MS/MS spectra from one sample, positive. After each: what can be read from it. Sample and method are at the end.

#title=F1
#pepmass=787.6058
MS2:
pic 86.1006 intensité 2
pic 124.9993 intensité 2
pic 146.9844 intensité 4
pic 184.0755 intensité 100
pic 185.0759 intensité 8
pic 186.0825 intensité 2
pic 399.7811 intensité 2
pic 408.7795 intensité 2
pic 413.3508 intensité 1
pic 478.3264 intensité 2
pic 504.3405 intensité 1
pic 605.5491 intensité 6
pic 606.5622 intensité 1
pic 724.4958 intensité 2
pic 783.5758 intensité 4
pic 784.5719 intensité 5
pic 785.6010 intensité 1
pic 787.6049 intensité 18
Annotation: The ion is C44H85NO8P+. Class: Glycerophospholipids. What was isolated is the M+1 isotope of that ion. Confidence 0.91. Retention time: 439 s.

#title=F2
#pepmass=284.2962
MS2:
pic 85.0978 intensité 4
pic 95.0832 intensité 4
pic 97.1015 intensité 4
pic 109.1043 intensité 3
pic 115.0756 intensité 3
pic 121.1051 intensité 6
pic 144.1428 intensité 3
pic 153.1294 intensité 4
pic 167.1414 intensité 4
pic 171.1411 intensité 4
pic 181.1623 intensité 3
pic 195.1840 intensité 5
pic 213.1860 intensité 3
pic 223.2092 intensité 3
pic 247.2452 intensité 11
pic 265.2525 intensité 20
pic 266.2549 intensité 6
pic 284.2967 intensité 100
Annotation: Tentative composition C18H38NO+. Retention time: 453 s.

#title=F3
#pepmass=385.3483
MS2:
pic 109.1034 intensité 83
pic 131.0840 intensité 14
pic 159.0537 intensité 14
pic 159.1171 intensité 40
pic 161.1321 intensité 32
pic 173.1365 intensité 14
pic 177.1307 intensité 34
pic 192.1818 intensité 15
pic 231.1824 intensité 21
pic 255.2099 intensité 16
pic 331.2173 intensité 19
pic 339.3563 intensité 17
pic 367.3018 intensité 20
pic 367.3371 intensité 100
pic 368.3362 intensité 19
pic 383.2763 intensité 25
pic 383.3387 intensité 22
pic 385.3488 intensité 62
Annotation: The ion is C27H45O+. Much of the strong signal is not assigned to this ion. Retention time: 473 s.

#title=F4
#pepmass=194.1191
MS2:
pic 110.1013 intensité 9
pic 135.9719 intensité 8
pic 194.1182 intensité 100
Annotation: Tentative composition C11H16NO2+. A better scan would help confirm this. Retention time: 478 s.

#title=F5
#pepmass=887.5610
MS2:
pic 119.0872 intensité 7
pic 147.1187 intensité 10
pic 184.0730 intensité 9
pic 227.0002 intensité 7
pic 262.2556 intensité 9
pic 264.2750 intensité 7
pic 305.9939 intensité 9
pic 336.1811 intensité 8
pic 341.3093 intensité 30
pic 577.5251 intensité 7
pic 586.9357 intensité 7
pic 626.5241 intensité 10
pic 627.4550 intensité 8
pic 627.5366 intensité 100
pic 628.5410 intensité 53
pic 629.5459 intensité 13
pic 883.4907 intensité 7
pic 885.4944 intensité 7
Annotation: A weak lead: PI 38:4, C47H83O13P, [M+H]+. Confidence 0.58. Retention time: 482 s.
Peak formulas, by exact mass: 119.0872 C9H11+; 147.1187 C11H15+; 341.3093 C21H41O3+; 577.5251 C37H69O4+; 627.4550 C35H63O9+; 627.5366 C41H71O4+

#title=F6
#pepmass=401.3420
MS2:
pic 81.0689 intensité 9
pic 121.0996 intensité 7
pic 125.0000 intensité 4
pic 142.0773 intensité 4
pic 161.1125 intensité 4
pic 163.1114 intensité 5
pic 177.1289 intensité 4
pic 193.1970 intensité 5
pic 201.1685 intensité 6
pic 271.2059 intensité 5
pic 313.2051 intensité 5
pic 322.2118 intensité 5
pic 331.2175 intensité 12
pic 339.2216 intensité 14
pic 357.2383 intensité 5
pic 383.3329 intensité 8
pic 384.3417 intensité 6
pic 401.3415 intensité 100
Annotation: Tentative composition C27H45O2+. Retention time: 499 s.

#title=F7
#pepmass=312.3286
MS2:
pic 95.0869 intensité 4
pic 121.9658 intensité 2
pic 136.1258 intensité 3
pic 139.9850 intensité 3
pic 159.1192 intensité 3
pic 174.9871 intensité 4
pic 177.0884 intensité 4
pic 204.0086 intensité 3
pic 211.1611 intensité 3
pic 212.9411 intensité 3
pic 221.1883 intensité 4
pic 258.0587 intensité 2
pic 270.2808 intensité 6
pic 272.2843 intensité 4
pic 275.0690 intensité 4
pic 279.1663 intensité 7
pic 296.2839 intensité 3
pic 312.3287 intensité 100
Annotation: Tentative composition C20H42NO+. A better scan would help confirm this. Retention time: 499 s.

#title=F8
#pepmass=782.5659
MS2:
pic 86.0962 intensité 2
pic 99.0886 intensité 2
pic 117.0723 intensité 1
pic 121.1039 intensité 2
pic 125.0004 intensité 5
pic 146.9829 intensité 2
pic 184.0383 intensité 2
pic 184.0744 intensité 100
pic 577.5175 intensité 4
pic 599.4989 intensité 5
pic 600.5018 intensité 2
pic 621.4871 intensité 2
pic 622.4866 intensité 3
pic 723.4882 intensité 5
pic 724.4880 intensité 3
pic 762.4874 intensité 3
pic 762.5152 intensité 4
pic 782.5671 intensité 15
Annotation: Tentative composition C42H82NNaO8P+. Confidence 0.64. Retention time: 505 s.

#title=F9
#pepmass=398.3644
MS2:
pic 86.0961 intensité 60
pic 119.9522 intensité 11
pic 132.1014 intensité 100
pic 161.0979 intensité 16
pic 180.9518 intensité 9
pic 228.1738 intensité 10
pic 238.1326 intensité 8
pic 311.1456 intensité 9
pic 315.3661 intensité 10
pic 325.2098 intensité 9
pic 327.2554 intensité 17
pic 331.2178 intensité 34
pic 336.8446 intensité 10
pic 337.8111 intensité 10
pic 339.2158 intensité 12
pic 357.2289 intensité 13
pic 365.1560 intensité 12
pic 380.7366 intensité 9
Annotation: Tentatively 4-methyl-2-(octadecanoylamino)pentanoic acid, CCCCCCCCCCCCCCCCCC(=O)NC(CC(C)C)C(=O)O or a related isomer (C24H47NO3, [M+H]+). Confidence 0.58. Retention time: 508 s.
Peak formulas, by exact mass: 86.0961 C5H12N+; 132.1014 C6H14NO2+; 161.0979 C11H13O+

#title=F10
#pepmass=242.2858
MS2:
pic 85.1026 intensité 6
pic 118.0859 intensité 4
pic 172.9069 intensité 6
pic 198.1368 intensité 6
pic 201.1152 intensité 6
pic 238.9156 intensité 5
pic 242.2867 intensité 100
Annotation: Tentative composition C16H36N+. Retention time: 516 s.

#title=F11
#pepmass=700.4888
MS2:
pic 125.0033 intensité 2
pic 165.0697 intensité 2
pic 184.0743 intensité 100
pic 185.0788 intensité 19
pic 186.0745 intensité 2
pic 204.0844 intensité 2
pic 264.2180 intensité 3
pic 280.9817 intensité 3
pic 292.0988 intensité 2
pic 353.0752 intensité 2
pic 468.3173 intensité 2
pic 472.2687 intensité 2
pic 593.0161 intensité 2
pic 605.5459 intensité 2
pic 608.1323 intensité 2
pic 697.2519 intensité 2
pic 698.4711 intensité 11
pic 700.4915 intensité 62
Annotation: Likely the lipid PC 30:3 (C38H70NO8P, [M+H]+). A better scan would help confirm this. Confidence 0.83. Retention time: 531 s.
Peak formulas, by exact mass: 184.0743 C5H15NO4P+; 700.4915 C38H71NO8P+ (precursor)

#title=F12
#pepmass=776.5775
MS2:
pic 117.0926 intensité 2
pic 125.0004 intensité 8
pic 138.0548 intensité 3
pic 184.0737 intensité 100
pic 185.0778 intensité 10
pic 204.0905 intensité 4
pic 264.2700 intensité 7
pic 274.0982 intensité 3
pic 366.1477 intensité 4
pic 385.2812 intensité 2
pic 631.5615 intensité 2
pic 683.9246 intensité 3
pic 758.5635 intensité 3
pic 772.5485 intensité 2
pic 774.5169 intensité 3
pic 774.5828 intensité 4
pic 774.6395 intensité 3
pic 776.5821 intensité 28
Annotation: C42H83NO9P+; most likely C42H82NO9P as [M+H]+. No structure assigned. A better scan would help confirm this. Confidence 0.80. Retention time: 573 s.
Peak formulas, by exact mass: 125.0004 C2H6O4P+; 184.0737 C5H15NO4P+; 264.2700 C18H34N+; 776.5821 C42H83NO9P+ (precursor)

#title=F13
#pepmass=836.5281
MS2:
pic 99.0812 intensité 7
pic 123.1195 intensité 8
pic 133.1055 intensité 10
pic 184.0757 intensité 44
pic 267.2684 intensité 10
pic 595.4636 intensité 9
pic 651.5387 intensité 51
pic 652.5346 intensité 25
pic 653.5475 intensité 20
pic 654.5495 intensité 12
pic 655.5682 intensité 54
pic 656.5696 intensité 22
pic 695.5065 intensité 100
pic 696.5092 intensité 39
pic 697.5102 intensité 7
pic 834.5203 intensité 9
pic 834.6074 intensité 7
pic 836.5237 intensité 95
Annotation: Tentative composition C49H75NO8P+. Confidence 0.75. Retention time: 580 s.
Peak formulas, by exact mass: 99.0812 C6H11O+; 267.2684 C18H35O+; 651.5387 C43H71O4+; 652.5346 C42H70NO4+; 695.5065 C47H67O4+; 836.5237 C49H75NO8P+ (precursor)

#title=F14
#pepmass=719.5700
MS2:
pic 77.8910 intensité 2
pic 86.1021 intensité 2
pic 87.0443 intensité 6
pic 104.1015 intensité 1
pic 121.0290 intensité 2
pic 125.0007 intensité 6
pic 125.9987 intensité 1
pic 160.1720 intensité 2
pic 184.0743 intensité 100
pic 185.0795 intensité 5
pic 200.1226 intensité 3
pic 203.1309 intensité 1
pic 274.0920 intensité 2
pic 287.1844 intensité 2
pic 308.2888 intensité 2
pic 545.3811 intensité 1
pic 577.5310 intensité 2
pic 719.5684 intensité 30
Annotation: C39H80N2O7P+; most likely C39H79N2O7P as [M+H]+. No structure assigned. Confidence 0.88. Retention time: 589 s.
Peak formulas, by exact mass: 87.0443 C4H7O2+; 125.0007 C2H6O4P+; 184.0743 C5H15NO4P+; 719.5684 C39H80N2O7P+ (precursor)

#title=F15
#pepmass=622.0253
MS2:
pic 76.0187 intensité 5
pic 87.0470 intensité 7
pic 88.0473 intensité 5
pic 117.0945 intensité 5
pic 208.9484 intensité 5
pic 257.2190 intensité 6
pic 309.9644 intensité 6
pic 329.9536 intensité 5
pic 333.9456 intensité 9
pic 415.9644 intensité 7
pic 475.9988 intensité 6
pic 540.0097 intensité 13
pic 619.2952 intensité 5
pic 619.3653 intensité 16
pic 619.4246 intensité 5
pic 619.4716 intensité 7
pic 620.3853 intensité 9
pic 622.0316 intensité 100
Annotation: No formula scored well. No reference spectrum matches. Retention time: 595 s.

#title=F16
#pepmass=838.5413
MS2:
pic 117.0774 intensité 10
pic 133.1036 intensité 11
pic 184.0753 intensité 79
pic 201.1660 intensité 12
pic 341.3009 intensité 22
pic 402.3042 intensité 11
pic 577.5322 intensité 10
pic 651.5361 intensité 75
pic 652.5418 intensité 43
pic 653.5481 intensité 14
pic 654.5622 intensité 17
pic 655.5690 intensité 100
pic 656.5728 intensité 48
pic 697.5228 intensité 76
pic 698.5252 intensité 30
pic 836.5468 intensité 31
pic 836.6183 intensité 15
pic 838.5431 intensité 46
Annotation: Tentative composition C49H77NO8P+. Confidence 0.58. Retention time: 598 s.
Peak formulas, by exact mass: 201.1660 C15H21+; 402.3042 C25H40NO3+; 651.5361 C43H71O4+; 654.5622 C46H72NO+; 697.5228 C47H69O4+; 838.5431 C49H77NO8P+ (precursor)

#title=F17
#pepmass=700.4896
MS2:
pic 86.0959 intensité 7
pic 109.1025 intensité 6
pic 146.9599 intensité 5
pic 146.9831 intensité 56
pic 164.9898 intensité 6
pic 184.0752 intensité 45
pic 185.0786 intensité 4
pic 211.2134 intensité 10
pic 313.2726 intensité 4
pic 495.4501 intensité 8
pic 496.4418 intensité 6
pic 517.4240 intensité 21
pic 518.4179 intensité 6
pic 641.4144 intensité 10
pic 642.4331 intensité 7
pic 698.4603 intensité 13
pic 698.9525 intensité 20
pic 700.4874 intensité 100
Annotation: Likely the lipid PC 28:0 (C36H72NO8P, [M+Na]+). Confidence 0.70. Retention time: 602 s.
Peak formulas, by exact mass: 86.0959 C5H12N+; 109.1025 C8H13+; 146.9831 C2H5NaO4P+; 518.4179 C30H57NNaO4+; 641.4144 C33H63NaO8P+ (C3H9N lost); 700.4874 C36H72NNaO8P+ (precursor)

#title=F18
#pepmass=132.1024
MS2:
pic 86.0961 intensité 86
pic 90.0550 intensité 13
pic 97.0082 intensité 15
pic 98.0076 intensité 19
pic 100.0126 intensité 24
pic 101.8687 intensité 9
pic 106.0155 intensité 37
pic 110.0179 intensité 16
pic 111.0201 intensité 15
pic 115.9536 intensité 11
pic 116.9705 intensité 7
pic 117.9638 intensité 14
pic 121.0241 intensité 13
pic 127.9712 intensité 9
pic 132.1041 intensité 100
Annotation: C6H14NO2+; most likely C6H13NO2 as [M+H]+. No structure assigned. Retention time: 614 s.

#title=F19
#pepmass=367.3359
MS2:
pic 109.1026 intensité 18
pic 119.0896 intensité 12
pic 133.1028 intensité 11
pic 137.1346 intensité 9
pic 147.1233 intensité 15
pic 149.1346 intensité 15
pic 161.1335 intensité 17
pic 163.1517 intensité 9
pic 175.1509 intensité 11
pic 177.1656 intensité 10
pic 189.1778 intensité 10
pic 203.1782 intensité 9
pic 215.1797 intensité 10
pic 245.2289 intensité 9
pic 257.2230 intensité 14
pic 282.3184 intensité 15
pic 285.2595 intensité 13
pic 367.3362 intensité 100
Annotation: Tentative composition C27H43+. A better scan would help confirm this. Retention time: 618 s.

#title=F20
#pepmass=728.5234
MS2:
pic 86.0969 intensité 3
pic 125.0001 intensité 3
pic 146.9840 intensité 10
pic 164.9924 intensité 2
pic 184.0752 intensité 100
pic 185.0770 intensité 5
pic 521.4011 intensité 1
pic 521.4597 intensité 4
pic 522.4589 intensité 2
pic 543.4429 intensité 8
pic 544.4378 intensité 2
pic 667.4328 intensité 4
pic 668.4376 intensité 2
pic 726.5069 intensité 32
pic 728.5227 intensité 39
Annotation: C40H75NO8P+; most likely C40H74NO8P as [M+H]+. No structure assigned. Class: Glycerophospholipids. Confidence 0.88. Retention time: 620 s.
Peak formulas, by exact mass: 146.9840 C4H4O4P+; 543.4429 C35H59O4+; 728.5227 C40H75NO8P+ (precursor)

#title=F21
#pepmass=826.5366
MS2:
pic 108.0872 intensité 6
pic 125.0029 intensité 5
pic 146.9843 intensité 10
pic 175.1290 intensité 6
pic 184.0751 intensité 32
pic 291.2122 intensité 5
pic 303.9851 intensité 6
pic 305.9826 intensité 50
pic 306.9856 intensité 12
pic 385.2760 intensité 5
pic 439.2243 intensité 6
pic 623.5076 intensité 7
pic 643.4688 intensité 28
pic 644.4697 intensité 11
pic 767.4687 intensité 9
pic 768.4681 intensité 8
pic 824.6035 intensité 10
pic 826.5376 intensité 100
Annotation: Tentative composition C46H78NNaO8P+. Confidence 0.58. Retention time: 624 s.
Peak formulas, by exact mass: 146.9843 C4H4O4P+; 767.4687 C43H69NaO8P+ (C3H9N lost); 826.5376 C46H78NNaO8P+ (precursor)

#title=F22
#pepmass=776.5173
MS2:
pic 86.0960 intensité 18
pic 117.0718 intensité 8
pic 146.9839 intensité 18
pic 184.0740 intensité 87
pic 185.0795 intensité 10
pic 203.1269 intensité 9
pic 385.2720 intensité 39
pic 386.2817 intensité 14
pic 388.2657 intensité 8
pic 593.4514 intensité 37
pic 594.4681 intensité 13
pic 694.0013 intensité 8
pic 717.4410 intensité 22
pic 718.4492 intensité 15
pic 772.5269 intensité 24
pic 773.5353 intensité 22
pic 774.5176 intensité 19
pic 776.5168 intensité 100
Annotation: Fragments with one fitting formula: 117.0718 C9H9+, 86.0960 C5H12N+. No formula scored well. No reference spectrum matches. Retention time: 624 s.

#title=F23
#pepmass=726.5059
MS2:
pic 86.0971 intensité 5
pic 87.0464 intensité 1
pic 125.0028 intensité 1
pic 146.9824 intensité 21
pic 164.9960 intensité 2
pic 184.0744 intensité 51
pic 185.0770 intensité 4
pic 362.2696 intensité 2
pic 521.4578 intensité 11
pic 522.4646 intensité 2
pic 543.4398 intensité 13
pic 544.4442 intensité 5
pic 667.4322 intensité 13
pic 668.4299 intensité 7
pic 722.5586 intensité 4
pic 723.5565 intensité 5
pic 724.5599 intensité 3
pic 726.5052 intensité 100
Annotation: A weak lead: PC 32:4, C40H72NO8P, [M+H]+. A better scan would help confirm this. Confidence 0.66. Retention time: 625 s.
Peak formulas, by exact mass: 86.0971 C5H12N+; 184.0744 C5H15NO4P+; 521.4578 C33H61O4+; 667.4322 C37H64O8P+ (C3H9N lost); 668.4299 C36H63NO8P+ (C4H10 lost); 726.5052 C40H73NO8P+ (precursor)

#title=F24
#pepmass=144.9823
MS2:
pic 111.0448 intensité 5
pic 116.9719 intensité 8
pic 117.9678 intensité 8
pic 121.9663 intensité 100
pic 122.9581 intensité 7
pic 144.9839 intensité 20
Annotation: Tentative composition C2H7ClO3P+. Much of the strong signal is not assigned to this ion. Retention time: 626 s.

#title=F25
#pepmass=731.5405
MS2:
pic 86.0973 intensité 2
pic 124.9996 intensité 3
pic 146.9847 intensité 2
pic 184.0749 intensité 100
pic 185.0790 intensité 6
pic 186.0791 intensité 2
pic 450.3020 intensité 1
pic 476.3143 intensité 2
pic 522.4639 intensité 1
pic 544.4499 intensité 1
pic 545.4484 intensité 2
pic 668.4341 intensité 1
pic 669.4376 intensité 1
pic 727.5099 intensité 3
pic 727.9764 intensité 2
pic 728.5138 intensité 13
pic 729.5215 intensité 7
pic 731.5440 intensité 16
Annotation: C40H77NO8P+; most likely C40H76NO8P as [M+H]+. No structure assigned. What was isolated is the M+1 isotope of that ion. Confidence 0.72. Retention time: 631 s.

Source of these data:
Organism or sample type: Mus musculus
Mass spectrometer: Bruker impact HD (Q-TOF)
Material: fetal brain
Time: embryonic day 17.5
Project: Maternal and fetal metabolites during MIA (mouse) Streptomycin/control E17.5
